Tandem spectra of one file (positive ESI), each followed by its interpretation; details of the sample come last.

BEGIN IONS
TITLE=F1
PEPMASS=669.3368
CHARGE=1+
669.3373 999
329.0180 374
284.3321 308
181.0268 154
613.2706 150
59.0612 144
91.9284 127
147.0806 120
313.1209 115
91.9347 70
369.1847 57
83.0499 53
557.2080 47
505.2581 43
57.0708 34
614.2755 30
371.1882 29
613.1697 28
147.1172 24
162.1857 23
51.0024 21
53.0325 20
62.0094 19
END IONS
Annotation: Best ion formula, uncertain: C34H55O9P2+. A better scan would help confirm this. Eluted at 5.3 min.

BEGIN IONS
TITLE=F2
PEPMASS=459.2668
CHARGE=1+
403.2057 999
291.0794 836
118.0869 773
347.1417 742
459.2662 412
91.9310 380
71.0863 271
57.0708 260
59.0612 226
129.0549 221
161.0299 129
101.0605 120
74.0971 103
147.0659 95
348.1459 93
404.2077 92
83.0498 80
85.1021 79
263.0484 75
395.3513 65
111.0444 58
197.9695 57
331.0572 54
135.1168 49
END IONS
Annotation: Neutral losses: C4H8 to 403.2057. Fragments with one fitting formula: 118.0869 C5H12NO2+, 85.1021 C6H13+, 74.0971 C4H12N+, 71.0863 C5H11+, 59.0612 C2H7N2+, 57.0708 C4H9+. Ranked ion formulas (unconfirmed): C20H40N2NaO8+ (84% of fragment height). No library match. Eluted at 5.3 min.

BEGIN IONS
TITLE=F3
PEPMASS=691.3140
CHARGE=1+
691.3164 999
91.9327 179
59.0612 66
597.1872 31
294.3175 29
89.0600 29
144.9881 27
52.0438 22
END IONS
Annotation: Best ion formula, uncertain: C34H54NaO9P2+. This ion alone may not settle the call. Eluted at 5.3 min.

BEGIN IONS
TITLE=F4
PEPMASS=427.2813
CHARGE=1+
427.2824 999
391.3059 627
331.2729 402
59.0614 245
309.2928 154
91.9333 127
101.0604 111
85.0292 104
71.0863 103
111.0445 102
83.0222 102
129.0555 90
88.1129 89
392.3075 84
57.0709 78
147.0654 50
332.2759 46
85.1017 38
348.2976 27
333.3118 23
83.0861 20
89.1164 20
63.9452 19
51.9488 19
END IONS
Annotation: Neutral losses: HCl to 391.3059. Fragments with one fitting formula: 88.1129 C5H14N+, 85.1017 C6H13+, 85.0292 C4H5O2+, 71.0863 C5H11+, 59.0614 C2H7N2+, 57.0709 C4H9+. No confident formula. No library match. Eluted at 5.4 min.

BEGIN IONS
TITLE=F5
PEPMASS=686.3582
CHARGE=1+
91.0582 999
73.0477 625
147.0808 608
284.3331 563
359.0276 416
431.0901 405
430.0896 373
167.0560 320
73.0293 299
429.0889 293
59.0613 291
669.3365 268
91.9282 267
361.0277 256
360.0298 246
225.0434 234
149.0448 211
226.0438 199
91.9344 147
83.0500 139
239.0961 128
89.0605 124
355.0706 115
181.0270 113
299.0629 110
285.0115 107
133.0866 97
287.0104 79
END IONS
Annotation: Best ion formula, uncertain: C34H58NO9P2+. A better scan would help confirm this. (p = 0.78). Eluted at 5.4 min.
Assigned peaks: 669.3365: C34H55O9P2+ loss of NH3; 429.0889: C18H23O8P2+; 284.3331: C19H42N+; 239.0961: C9H21O3P2+; 181.0270: C5H10O5P+; 167.0560: C5H11O6+; 149.0448: C5H9O5+; 147.0808: C10H11O+; 83.0500: C5H7O+; 73.0293: C3H5O2+

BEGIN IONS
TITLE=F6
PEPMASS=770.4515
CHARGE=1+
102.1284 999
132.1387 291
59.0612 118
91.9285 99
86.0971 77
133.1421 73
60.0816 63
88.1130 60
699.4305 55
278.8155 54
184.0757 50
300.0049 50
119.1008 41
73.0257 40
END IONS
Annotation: Fragments with one fitting formula: 132.1387 C7H18NO+, 102.1284 C6H16N+, 88.1130 C5H14N+, 86.0971 C5H12N+, 60.0816 C3H10N+, 59.0612 C2H7N2+. No confident formula. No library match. Eluted at 5.4 min.

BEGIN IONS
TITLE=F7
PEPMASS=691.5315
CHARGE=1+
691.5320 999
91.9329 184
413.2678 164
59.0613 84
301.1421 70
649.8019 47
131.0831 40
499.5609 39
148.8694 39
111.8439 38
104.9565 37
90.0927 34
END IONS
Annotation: Fragments with one fitting formula: 90.0927 C4H12NO+, 59.0613 C2H7N2+. No confident formula. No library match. Eluted at 5.4 min.

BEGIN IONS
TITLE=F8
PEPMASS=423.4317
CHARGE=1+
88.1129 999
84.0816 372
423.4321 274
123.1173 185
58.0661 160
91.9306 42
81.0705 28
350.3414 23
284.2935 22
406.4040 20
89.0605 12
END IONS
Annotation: Likely N-(2,2,6,6-tetramethylpiperidin-4-yl)octadecanamide, CCCCCCCCCCCCCCCCCC(=O)NC1CC(C)(C)NC(C)(C)C1 or a close isomer (C27H54N2O, [M+H]+). (p = 0.74). Eluted at 5.4 min.
Candidates for C27H54N2O [M+H]+, with the chance of each: 0.74 N-(2,2,6,6-tetramethylpiperidin-4-yl)octadecanamide, CCCCCCCCCCCCCCCCCC(=O)NC1CC(C)(C)NC(C)(C)C1; 0.26 something else
Assigned peaks: 423.4321: C27H55N2O+ precursor; 123.1173: C9H15+; 88.1129: C5H14N+; 84.0816: C5H10N+; 58.0661: C3H8N+

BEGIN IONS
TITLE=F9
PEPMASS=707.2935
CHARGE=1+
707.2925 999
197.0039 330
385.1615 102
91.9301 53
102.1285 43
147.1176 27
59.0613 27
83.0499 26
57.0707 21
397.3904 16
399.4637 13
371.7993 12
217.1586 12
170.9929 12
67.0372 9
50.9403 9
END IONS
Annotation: Fragments with one fitting formula: 102.1285 C6H16N+, 59.0613 C2H7N2+, 57.0707 C4H9+. No confident formula. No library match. Eluted at 5.4 min.

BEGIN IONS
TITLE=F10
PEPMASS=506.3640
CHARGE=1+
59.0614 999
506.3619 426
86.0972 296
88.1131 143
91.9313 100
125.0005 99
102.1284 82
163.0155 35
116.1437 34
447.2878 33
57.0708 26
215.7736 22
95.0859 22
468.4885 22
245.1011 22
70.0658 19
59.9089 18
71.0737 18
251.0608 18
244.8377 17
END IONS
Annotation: Best ion formula, uncertain: C26H53NO6P+. A better scan would help confirm this. Some main peaks are unassigned, so the spectrum may be mixed. Eluted at 5.4 min.

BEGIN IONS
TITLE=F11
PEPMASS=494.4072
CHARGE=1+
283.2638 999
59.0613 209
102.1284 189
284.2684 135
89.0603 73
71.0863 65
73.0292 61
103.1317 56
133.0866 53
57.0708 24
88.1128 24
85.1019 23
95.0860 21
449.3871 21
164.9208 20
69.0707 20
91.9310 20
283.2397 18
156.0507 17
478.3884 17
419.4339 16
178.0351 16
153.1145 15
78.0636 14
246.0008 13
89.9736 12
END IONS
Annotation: Best ion formula, uncertain: C26H56NO7+. Some main peaks are unassigned, so the spectrum may be mixed. Eluted at 5.4 min.

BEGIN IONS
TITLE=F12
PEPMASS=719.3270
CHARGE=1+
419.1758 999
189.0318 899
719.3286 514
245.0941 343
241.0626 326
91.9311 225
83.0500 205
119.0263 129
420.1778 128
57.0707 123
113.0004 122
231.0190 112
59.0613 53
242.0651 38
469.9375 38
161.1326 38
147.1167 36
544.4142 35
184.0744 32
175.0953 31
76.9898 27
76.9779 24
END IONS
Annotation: Fragments with one fitting formula: 59.0613 C2H7N2+, 57.0707 C4H9+. No confident formula. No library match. Eluted at 5.4 min.

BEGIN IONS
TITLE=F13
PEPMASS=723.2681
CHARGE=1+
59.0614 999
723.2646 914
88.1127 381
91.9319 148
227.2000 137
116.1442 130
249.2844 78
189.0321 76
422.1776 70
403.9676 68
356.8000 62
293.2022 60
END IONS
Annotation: Fragments with one fitting formula: 116.1442 C7H18N+, 88.1127 C5H14N+, 59.0614 C2H7N2+. No confident formula. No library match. Eluted at 5.5 min.

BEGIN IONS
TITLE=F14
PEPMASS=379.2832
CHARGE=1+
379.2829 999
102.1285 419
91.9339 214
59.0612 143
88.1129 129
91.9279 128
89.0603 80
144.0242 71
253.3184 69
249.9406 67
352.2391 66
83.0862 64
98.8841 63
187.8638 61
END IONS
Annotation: Best ion formula, uncertain: C23H39O4+. May be an in-source fragment. Some main peaks are unassigned, so the spectrum may be mixed. Eluted at 5.5 min.

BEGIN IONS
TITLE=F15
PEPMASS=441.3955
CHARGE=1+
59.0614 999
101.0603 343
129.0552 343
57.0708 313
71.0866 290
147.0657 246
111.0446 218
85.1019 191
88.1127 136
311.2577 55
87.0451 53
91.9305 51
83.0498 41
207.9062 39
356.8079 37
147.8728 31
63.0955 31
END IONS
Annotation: C27H53O4+; most likely C27H52O4 as [M+H]+. No structure assigned. Likely class: Fatty Acyls. (p = 0.90). Eluted at 5.5 min.
Candidates for C27H52O4 [M+H]+, with the chance of each: 0.14 CCCCCCCCCCCCCOC(=O)CCCCC(=O)OCCCCCCCC (in silico); 0.86 something else
Assigned peaks: 311.2577: C19H35O3+ loss of C8H18O; 147.0657: C6H11O4+; 129.0552: C6H9O3+; 111.0446: C6H7O2+; 101.0603: C5H9O2+; 87.0451: C4H7O2+; 85.1019: C6H13+; 83.0498: C5H7O+; 71.0866: C5H11+; 57.0708: C4H9+

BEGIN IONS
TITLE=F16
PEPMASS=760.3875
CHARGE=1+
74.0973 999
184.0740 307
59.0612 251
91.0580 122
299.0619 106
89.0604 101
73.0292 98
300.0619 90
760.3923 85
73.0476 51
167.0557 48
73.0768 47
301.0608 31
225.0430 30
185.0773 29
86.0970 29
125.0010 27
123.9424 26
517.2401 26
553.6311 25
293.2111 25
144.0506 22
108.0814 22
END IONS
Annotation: Fragments with one fitting formula: 89.0604 C4H9O2+, 74.0973 C4H12N+, 73.0292 C3H5O2+, 59.0612 C2H7N2+. No confident formula. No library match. Eluted at 5.5 min.

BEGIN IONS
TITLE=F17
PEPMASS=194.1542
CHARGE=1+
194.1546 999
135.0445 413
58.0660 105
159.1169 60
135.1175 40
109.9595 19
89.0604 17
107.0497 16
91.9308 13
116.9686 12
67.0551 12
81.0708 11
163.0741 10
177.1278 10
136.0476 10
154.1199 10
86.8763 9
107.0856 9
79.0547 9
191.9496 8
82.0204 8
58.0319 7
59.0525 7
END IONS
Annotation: C12H20NO+; most likely C12H19NO as [M+H]+. No structure assigned. Eluted at 5.5 min.

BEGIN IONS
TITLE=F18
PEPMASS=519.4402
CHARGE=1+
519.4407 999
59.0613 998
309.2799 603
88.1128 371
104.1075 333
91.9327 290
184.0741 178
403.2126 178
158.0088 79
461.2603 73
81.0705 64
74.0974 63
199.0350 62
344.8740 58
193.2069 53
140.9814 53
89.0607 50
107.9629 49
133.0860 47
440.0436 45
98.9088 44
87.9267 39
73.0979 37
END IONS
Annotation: Fragments with one fitting formula: 104.1075 C5H14NO+, 89.0607 C4H9O2+, 88.1128 C5H14N+, 81.0705 C6H9+, 74.0974 C4H12N+, 59.0613 C2H7N2+. Possible markers: 104.1075 (choline). No confident formula. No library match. Eluted at 5.6 min.

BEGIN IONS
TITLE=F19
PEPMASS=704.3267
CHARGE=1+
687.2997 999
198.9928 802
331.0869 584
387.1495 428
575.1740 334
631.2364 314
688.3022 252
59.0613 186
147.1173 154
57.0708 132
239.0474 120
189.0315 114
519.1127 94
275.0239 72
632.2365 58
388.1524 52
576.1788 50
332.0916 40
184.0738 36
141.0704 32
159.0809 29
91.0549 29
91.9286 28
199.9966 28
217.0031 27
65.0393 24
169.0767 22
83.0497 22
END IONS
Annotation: Neutral losses: NH3 to 687.2997. Fragments with one fitting formula: 59.0613 C2H7N2+, 57.0708 C4H9+. Ranked ion formulas (unconfirmed): C28H54N3O15S+ (100% of fragment height). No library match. Eluted at 5.6 min.

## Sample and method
Organism: Homo sapiens
Acquired on: Q-Exactive
Preparation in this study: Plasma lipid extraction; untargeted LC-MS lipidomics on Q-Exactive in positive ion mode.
Material: plasma
Method: positive mode LC-MS, Q-Exactive
Clinical group: early-stage lung cancer
Title: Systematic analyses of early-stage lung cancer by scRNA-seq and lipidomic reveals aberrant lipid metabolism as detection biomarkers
